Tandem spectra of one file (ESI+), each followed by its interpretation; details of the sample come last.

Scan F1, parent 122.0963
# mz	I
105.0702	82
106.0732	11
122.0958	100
Ion formula C8H12N+; adduct and structure open. Estimated probability 0.92. Elutes at 49 s.
Annotated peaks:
  105.0702 = C8H9+ (loss of NH3)
  122.0958 = precursor

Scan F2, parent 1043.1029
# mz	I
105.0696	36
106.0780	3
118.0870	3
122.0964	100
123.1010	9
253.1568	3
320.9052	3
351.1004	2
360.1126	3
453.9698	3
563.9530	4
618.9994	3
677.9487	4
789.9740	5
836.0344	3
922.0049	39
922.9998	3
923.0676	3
Fragments with one fitting formula: 122.0964 C8H12N+, 105.0696 C8H9+. Elutes at 58 s.

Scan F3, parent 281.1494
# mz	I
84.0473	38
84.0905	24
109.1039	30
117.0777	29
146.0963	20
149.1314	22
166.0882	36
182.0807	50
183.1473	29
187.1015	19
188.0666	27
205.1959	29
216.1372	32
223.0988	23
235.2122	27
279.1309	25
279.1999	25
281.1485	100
Fragments with one fitting formula: 146.0963 C10H12N+. Elutes at 58 s.

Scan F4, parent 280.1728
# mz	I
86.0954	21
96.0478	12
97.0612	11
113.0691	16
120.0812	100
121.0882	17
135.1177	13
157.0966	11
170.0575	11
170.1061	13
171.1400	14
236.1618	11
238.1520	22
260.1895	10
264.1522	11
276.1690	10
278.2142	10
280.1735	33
C15H23N2O3+; most likely C15H22N2O3 as [M+H]+. No structure assigned. What was isolated is the M+1 isotope of that ion. Estimated probability 0.80. Elutes at 144 s.

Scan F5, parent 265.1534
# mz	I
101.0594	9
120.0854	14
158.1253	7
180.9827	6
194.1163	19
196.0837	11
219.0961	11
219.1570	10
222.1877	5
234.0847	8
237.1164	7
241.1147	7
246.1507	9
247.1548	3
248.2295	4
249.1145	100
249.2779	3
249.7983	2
Best ion formula, uncertain: C14H21N2O3+. This spectrum alone may not be enough to confirm it. Some main peaks are unassigned, so the spectrum may be mixed. Elutes at 172 s.

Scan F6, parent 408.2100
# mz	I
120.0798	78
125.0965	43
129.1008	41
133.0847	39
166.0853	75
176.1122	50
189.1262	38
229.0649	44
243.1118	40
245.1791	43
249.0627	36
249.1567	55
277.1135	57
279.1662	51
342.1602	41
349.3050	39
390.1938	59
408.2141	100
Precursor loses C5H7NO3 to 279.1662. Elutes at 179 s.

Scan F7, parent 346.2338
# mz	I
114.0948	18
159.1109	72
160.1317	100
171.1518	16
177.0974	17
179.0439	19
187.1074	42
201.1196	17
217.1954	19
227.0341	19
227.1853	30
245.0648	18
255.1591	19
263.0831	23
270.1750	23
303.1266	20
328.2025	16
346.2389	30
Not annotated. Elutes at 186 s.

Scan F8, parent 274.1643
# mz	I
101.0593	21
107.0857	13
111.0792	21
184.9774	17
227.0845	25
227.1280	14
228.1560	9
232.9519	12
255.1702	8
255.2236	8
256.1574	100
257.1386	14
Best ion formula, uncertain: C13H24NO5+. This ion alone may not settle the call. Elutes at 203 s.

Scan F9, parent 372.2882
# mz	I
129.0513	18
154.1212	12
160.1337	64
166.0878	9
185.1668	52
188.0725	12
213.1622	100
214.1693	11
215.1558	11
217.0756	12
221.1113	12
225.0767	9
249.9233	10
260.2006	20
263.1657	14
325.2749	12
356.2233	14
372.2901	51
Best ion formula, uncertain: C24H38NO2+. Estimated probability 0.60. Elutes at 219 s.
Annotated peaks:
  154.1212 = C9H16NO+
  160.1337 = C8H18NO2+
  213.1622 = C16H21+
  260.2006 = C17H26NO+
  372.2901 = precursor

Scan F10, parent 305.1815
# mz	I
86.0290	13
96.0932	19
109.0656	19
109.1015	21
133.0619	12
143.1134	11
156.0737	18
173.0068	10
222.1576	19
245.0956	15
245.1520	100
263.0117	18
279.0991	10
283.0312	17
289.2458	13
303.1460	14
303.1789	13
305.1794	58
Fragments with one fitting formula: 109.1015 C8H13+. Elutes at 236 s.

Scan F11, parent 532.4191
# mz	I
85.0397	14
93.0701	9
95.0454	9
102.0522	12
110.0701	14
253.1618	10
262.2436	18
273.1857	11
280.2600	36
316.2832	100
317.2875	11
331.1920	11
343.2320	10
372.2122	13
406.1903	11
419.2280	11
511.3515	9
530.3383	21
Fragments with one fitting formula: 93.0701 C7H9+, 85.0397 C3H5N2O+. Elutes at 293 s.

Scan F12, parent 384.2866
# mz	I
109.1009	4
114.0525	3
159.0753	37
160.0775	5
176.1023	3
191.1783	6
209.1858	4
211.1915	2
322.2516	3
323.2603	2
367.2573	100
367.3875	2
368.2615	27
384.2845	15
Probably FA 14:1 amide of citrulline, C20H37N3O4, as [M+H]+. Estimated probability 0.76. Elutes at 314 s.
Annotated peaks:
  109.1009 = C8H13+
  159.0753 = C6H11N2O3+
  191.1783 = C14H23+
  367.2573 = C20H35N2O4+ (loss of NH3)
  384.2845 = precursor

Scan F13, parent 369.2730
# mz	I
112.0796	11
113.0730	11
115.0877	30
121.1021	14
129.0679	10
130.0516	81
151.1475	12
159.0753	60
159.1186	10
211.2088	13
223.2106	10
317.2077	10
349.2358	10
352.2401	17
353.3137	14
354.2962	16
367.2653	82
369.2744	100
Best ion formula, uncertain: C20H37N2O4+. Elutes at 333 s.

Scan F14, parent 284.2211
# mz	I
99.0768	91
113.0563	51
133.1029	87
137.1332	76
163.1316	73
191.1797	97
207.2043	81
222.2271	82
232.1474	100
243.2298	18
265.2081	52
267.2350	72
Fragments with one fitting formula: 163.1316 C8H19O3+, 137.1332 C10H17+. Elutes at 346 s.

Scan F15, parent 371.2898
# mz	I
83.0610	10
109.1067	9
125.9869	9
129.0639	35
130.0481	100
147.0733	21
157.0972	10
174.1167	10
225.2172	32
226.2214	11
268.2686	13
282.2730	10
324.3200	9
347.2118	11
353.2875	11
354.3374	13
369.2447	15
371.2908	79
Ion formula C20H39N2O4+; adduct and structure open. Some main peaks are unassigned, so the spectrum may be mixed. Elutes at 357 s.

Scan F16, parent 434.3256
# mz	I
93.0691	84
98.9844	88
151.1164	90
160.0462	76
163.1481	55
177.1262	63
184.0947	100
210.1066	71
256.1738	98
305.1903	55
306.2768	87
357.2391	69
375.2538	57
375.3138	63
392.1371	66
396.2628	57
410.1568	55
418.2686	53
Precursor loses C3H9N to 375.2538. Fragments with one fitting formula: 163.1481 C12H19+. Elutes at 361 s.

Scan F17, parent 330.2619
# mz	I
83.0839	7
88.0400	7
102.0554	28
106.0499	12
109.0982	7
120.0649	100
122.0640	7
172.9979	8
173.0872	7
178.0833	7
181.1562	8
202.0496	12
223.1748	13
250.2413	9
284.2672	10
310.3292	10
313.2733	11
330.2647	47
[M+H]+ of C18H35NO4; a weak lead is Thr-C14:0, CCCCCCCCCCCCCC(=O)NC(C(=O)O)C(C)O or something close to it. Class: Carboxylic acids and derivatives. Estimated probability 0.65. Elutes at 362 s.
Annotated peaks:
  88.0400 = C3H6NO2+
  102.0554 = C4H8NO2+
  106.0499 = C3H8NO3+
  120.0649 = C4H10NO3+
  330.2647 = precursor
Ranked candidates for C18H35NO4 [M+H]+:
  Thr-C14:0, CCCCCCCCCCCCCC(=O)NC(C(=O)O)C(C)O, p=0.14
  not listed, p=0.86

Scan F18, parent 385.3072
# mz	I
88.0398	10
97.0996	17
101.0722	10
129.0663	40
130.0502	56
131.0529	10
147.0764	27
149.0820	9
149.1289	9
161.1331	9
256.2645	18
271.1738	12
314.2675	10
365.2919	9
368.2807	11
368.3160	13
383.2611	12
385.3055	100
Likely Gln-C16:0, CCCCCCCCCCCCCCCC(=O)NC(CCC(N)=O)C(=O)O or a close isomer (C21H40N2O4, [M+H]+). Class: Carboxylic acids and derivatives. Estimated probability 0.75. Elutes at 375 s.
Annotated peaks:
  88.0398 = C3H6NO2+
  129.0663 = C5H9N2O2+
  130.0502 = C5H8NO3+
  147.0764 = C5H11N2O3+
  149.1289 = C6H17N2O2+
  161.1331 = C12H17+
  256.2645 = C16H34NO+
  314.2675 = C18H36NO3+ (loss of C3H5NO)
  368.2807 = C21H38NO4+ (loss of NH3)
  385.3055 = precursor
Ranked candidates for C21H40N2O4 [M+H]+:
  Gln-C16:0, CCCCCCCCCCCCCCCC(=O)NC(CCC(N)=O)C(=O)O, p=0.31
  not listed, p=0.69

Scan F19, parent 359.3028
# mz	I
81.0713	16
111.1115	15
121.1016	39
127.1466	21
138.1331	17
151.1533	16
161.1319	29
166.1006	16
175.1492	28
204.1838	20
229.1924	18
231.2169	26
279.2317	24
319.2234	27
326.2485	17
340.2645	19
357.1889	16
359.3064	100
Best ion formula, uncertain: C23H39N2O+. This scan alone may not settle the call. Some main peaks are unassigned, so the spectrum may be mixed. Elutes at 385 s.

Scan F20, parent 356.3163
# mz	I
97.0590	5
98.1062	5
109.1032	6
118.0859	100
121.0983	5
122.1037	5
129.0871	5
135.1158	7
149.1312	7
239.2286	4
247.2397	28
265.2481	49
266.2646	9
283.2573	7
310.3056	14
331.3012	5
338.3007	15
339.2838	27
Likely N-Palmitoyl valine, CCCCCCCCCCCCCCCC(=O)NC(C(=O)O)C(C)C or a close isomer (C21H41NO3, [M+H]+). Class: Carboxylic acids and derivatives. Estimated probability 0.75. Elutes at 444 s.
Annotated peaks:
  118.0859 = C5H12NO2+
  135.1158 = C10H15+
  149.1312 = C11H17+
  247.2397 = C18H31+
Ranked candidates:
  N-Palmitoyl valine, CCCCCCCCCCCCCCCC(=O)NC(C(=O)O)C(C)C as [M+H]+, p=0.31
  Glycidyl oleate, CCCCCCCCC=CCCCCCCCC(=O)OCC1CO1 as [M+NH4]+, p=0.12
  not listed, p=0.57

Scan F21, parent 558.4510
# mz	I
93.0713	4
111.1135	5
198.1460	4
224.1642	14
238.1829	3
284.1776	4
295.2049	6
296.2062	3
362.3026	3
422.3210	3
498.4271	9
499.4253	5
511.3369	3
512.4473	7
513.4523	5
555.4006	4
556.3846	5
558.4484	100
Precursor loses CH2O2 to 512.4473, C2H4O2 to 498.4271. Elutes at 453 s.

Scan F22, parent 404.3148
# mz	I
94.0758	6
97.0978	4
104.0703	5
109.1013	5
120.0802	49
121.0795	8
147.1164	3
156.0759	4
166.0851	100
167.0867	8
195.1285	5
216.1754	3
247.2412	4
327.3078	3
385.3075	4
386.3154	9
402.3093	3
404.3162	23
Likely Phe-C16:0, CCCCCCCCCCCCCCCC(=O)NC(Cc1ccccc1)C(=O)O or a close isomer (C25H41NO3, [M+H]+). Class: Carboxylic acids and derivatives. Estimated probability 0.85. Elutes at 454 s.
Annotated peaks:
  104.0703 = C4H10NO2+
  109.1013 = C8H13+
  120.0802 = C8H10N+
  166.0851 = C9H12NO2+
  247.2412 = C18H31+
Ranked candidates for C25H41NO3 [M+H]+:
  Phe-C16:0, CCCCCCCCCCCCCCCC(=O)NC(Cc1ccccc1)C(=O)O, p=0.85
  not listed, p=0.15

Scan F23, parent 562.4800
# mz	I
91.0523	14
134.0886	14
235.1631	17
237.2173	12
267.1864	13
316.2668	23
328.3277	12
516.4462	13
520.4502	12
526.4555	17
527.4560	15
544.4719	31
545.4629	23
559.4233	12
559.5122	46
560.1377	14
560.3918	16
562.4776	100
Best ion formula, uncertain: C35H64NO4+. This scan alone may not settle the call. Elutes at 495 s.

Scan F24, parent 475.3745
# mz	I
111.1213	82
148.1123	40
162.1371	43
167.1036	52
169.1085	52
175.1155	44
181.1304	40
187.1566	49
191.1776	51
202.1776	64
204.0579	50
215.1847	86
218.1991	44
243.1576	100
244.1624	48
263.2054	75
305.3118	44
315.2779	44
Best ion formula, uncertain: C30H51O4+. This scan alone may not settle the call. Some main peaks are unassigned, so the spectrum may be mixed. Elutes at 496 s.

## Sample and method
Species: Homo sapiens
MS platform: maXis
Preparation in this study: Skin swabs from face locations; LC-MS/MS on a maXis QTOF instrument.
Sample metadata: treatment: Colgate facial cleanser; time: day 14, 0 hours after use; material: facial skin swab
Dataset: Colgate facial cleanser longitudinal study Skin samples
Keywords: Facial cleanser, skin, temporal
